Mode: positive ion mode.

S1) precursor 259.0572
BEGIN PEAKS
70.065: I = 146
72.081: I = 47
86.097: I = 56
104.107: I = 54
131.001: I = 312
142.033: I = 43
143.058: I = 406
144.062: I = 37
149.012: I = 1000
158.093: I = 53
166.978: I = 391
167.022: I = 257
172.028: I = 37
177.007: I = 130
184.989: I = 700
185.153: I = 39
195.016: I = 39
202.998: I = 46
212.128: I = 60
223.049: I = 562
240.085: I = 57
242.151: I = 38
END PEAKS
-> Low-mass fragments fit 70.065 C4H8N+. No formula scored well. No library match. RT = 149 s

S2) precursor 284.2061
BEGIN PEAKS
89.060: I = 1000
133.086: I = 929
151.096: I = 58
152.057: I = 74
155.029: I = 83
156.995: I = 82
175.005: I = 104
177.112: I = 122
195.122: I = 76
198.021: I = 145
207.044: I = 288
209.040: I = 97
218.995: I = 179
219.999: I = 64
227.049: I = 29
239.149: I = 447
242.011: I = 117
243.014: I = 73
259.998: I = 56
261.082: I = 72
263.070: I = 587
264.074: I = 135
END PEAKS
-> Neutral losses: C2H7N to 239.149. Likely formula C12H26O6 ([M+NH4]+, ion C12H30NO6+). A better scan would help confirm this. RT = 155 s.
Candidates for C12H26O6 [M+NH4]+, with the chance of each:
- 3,6,9,12,15-Pentaoxaheptadecan-1-ol, CCOCCOCCOCCOCCOCCO, p=0.49
- not listed, p=0.51

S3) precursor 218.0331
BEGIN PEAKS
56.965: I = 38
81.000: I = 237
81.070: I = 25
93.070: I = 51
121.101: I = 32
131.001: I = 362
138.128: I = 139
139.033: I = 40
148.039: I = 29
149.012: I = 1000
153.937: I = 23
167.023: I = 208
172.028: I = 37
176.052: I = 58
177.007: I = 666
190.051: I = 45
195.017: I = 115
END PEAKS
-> Reads as metal adduct ion. RT = 148 s

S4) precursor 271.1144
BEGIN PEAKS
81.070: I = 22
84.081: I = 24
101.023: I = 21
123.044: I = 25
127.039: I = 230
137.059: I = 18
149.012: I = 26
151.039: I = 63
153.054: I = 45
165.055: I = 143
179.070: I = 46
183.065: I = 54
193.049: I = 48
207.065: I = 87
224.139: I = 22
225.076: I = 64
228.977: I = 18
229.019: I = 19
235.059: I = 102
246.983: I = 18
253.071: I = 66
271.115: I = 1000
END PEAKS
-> Low-mass fragments fit 101.023 C4H5O3+, 81.070 C6H9+. No formula scored well. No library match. RT = 145 s

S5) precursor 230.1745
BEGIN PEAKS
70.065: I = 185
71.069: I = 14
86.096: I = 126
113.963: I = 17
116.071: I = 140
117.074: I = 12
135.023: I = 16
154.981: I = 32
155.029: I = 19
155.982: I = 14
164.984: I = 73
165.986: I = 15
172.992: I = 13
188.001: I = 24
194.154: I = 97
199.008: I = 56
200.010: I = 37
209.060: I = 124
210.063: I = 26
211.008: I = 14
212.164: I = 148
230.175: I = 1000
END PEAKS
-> Neutral losses: H2O to 212.164, 2 H2O to 194.154. Fragments: 212.164 C12H22NO2+, 70.065 C4H8N+. Best ion formula, uncertain: C12H24NO3+. RT = 149 s.
Candidates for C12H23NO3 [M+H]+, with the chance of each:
- CC1NC(CCCCCC(=O)O)CCC1O, p=0.11
- not listed, p=0.89

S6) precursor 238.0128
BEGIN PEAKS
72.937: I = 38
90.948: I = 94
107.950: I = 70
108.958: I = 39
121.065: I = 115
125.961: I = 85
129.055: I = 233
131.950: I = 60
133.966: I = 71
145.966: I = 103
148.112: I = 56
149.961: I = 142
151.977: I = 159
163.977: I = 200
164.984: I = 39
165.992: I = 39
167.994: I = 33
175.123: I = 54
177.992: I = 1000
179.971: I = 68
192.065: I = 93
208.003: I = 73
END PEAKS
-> Reads as inorganic or metal-containing ion. RT = 149 s

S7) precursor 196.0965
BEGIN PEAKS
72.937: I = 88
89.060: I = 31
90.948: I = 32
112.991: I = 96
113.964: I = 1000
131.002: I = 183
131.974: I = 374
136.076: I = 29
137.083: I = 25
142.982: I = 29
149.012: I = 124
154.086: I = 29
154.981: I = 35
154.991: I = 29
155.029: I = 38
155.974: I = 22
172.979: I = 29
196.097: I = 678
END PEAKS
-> Best ion formula, uncertain: C10H14NO3+. A better scan would help confirm this. Some main peaks are unassigned, so the spectrum may be mixed. RT = 152 s

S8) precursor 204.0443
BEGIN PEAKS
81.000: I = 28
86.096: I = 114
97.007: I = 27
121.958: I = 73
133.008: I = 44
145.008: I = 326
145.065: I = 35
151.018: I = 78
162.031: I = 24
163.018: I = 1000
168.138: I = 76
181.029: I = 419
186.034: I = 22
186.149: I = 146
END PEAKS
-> No formula scored well. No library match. RT = 152 s

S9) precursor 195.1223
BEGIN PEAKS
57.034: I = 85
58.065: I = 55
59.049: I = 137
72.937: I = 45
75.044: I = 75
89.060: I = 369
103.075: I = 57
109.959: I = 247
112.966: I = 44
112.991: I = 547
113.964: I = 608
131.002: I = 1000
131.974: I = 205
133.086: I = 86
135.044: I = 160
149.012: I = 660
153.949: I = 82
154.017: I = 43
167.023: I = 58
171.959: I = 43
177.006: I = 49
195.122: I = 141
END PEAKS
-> Assigned ions: 133.086 C6H13O3+, 89.060 C4H9O2+, 59.049 C3H7O+, 57.034 C3H5O+. Best ion formula, uncertain: C8H19O5+. Some main peaks are unassigned, so the spectrum may be mixed. RT = 142 s

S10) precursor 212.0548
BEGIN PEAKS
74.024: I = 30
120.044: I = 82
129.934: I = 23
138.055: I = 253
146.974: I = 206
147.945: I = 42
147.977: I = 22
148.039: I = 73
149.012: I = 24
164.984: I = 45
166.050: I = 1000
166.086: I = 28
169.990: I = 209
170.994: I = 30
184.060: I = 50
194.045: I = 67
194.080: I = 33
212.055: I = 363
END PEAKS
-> Neutral losses: CH2O2 to 166.050, C2H2O3 to 138.055. Fragments: 166.050 C8H8NO3+, 148.039 C8H6NO2+, 138.055 C7H8NO2+, 120.044 C7H6NO+. Best ion formula, uncertain: C9H10NO5+. RT = 151 s.
Candidates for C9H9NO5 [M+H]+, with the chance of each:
- Betalamic acid, O=CC=C1C=C(C(=O)O)NC(C(=O)O)C1, p=0.16
- O=CC(C(=O)O)=C1C=CNC(C(=O)O)C1, p=0.12
- O=C(O)C(=O)C=CC1=CNC(C(=O)O)C1, p=0.12
- not listed, p=0.60

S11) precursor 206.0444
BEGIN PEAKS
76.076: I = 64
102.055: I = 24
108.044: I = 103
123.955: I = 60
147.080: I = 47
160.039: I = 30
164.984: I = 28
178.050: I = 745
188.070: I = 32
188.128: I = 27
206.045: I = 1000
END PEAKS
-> Neutral losses: CO to 178.050. Peaks explained: 178.050 C9H8NO3+, 160.039 C9H6NO2+, 108.044 C6H6NO+. Likely formula C10H7NO4 ([M+H]+, ion C10H8NO4+). RT = 146 s.
Candidates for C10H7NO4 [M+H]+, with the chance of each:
- xanthurenic acid, O=C(O)c1cc(O)c2cccc(O)c2n1, p=0.30
- 6-hydroxykynurenic acid, O=C(O)c1cc(=O)c2cc(O)ccc2[nH]1, p=0.05
- (8-hydroxy-4-oxo-1H-quinolin-2-yl) formate, O=COc1cc(=O)c2cccc(O)c2[nH]1, p=0.03
- not listed, p=0.62

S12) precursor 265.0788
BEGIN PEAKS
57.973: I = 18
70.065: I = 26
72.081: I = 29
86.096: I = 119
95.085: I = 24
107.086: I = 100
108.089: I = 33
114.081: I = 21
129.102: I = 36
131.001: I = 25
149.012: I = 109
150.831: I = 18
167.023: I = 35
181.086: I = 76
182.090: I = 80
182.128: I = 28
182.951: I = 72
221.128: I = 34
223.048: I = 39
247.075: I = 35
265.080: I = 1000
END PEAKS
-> Ion formula C10H14N2NaO5+; adduct and structure open. Another ion of the same compound would help confirm this. RT = 150 s

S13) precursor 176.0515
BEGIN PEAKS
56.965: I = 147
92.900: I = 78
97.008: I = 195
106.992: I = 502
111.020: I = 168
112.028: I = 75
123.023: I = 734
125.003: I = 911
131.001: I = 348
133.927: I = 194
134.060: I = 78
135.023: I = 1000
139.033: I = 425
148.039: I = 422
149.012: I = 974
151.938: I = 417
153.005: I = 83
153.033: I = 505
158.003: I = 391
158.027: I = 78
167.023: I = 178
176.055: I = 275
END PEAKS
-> No formula scored well. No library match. RT = 144 s

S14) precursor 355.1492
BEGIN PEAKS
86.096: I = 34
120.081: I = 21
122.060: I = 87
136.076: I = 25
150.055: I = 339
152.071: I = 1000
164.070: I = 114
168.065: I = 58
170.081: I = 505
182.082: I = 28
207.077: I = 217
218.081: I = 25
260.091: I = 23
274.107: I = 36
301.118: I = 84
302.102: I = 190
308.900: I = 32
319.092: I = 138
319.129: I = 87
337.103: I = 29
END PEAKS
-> Neutral losses: C8H13NO5 to 152.071. Peaks explained: 170.081 C8H12NO3+, 152.071 C8H10NO2+. Likely formula C16H22N2O7 ([M+H]+, ion C16H23N2O7+). RT = 148 s

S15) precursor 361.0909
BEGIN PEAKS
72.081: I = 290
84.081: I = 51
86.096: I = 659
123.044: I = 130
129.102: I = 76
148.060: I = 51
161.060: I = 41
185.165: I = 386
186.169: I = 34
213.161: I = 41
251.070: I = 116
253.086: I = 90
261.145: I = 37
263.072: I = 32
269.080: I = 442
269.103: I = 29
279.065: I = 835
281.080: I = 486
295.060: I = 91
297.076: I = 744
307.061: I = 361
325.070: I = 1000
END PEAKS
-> Neutral losses: 2 H2O to 325.070, 3 H2O to 307.061, CH2O2 + H2O to 297.076. Low-mass fragments fit 129.102 C6H13N2O+, 123.044 C7H7O2+, 86.096 C5H12N+, 84.081 C5H10N+, 72.081 C4H10N+. Possible markers: 86.096 (leucine or isoleucine immonium). No formula scored well. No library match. RT = 149 s

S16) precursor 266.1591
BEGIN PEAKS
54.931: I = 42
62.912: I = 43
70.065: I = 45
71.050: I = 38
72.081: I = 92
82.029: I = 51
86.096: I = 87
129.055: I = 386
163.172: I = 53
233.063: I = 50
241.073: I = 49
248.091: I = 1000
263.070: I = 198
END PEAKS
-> Best ion formula, uncertain: C11H24NO6+. Another ion of the same compound would help confirm this. Some main peaks are unassigned, so the spectrum may be mixed. RT = 147 s

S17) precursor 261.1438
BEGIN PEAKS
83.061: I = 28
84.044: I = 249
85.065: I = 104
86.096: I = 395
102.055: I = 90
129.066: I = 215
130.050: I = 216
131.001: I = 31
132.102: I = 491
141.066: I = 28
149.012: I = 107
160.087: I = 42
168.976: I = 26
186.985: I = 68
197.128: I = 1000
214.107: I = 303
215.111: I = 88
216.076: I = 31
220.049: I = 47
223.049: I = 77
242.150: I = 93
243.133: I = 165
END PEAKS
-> Neutral losses: H2O to 243.133, CH2O2 + H2O to 197.128, C5H7NO3 to 132.102. Likely formula C11H20N2O5 ([M+H]+, ion C11H21N2O5+). Likely class: Carboxylic acids and derivatives. A better scan would help confirm this. RT = 142 s.
Candidates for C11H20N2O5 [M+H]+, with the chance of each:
- glutamylisoleucine, CCC(C)C(NC(=O)C(N)CCC(=O)O)C(=O)O, p=0.07
- gamma-Glu-Ile, CCC(C)C(NC(=O)CCC(N)C(=O)O)C(=O)O, p=0.04
- Glu-Leu, CC(C)CC(NC(=O)C(N)CCC(=O)O)C(=O)O, p=0.04
- not listed, p=0.85

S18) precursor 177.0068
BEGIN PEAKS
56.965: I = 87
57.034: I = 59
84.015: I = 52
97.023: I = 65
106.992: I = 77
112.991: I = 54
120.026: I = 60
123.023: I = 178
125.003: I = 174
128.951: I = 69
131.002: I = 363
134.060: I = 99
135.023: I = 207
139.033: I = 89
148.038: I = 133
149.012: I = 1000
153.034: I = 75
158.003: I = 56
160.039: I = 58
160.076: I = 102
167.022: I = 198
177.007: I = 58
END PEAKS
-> Reads as calcium adduct ion (CaC5H8NO2Na+). RT = 146 s

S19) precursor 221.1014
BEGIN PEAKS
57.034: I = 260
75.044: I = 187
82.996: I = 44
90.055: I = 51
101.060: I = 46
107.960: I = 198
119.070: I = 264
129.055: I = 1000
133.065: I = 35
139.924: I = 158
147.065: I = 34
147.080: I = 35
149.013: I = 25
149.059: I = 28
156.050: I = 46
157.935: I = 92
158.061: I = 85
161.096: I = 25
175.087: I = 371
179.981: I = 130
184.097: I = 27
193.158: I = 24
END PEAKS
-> Neutral losses: C6H10O4 to 75.044. Likely formula C9H16O6 ([M+H]+, ion C9H17O6+). RT = 147 s

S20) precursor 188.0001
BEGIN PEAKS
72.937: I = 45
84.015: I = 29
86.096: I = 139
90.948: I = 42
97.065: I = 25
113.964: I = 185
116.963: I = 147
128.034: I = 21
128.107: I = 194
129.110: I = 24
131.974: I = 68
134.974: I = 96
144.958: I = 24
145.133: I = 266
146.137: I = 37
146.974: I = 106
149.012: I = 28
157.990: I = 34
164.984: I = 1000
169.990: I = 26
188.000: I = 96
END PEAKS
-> Reads as iron adduct ion (FeC5H10NO3+). RT = 150 s

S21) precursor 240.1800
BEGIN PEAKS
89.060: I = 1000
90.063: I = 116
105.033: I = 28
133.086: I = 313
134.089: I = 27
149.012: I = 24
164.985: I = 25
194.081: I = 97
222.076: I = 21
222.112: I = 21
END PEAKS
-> Best ion formula, uncertain: C10H26NO5+. RT = 154 s.
Candidates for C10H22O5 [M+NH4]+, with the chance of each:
- 3,6,9,12-Tetraoxatetradecan-1-ol, CCOCCOCCOCCOCCO, p=0.48
- not listed, p=0.52

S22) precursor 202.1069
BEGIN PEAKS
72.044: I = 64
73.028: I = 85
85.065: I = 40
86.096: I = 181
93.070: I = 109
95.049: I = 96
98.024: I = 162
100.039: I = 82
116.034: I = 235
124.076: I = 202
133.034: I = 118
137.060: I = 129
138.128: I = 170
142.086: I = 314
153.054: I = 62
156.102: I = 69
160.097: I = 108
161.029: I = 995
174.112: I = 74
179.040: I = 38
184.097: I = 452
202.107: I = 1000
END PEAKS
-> Neutral losses: H2O to 184.097, C2H2O to 160.097, C2H4O2 to 142.086. Main product ions: 184.097 C9H14NO3+, 142.086 C7H12NO2+, 116.034 C4H6NO3+. [M+H-H2O]+ of C9H17NO5; best candidate, uncertain: pantothenic acid, CC(C)(CO)C(O)C(=O)NCCC(=O)O. RT = 143 s.
Candidates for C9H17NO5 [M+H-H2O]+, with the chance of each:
- pantothenic acid, CC(C)(CO)C(O)C(=O)NCCC(=O)O, p=0.58
- not listed, p=0.42

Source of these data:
Sample origin: Pan troglodytes
MS platform: Q Exactive
Sample: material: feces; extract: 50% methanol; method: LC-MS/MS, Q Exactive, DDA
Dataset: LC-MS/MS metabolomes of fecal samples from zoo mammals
Keywords: Feces
MassIVE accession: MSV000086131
